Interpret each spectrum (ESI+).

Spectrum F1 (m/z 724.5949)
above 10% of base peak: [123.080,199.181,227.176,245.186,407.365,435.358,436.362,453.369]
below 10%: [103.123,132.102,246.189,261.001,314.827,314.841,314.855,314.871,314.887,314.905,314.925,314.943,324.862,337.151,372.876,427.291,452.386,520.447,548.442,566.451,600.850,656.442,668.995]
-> Fragments with one fitting formula: 132.102 C6H14NO2+, 123.080 C8H11O+. No confident formula. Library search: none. RT 524 s.

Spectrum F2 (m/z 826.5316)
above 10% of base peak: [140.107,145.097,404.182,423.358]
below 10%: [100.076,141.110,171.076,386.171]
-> Fragments with one fitting formula: 171.076 C7H11N2O3+, 145.097 C6H13N2O2+. No confident formula. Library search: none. RT 527 s.

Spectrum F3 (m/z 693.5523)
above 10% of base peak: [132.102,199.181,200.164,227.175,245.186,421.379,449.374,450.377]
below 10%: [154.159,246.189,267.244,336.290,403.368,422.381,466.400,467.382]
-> Fragments with one fitting formula: 132.102 C6H14NO2+. Tentative formulas, best first: C39H73N4O6+ 0.09. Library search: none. RT 532 s.

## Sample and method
Source: Streptomyces sp.
Instrument: Q Exactive
Material: culture extract
Medium: ISP-2 agar
Extract: methanol
Method: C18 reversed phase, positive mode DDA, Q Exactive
Time: 14 days
Dataset: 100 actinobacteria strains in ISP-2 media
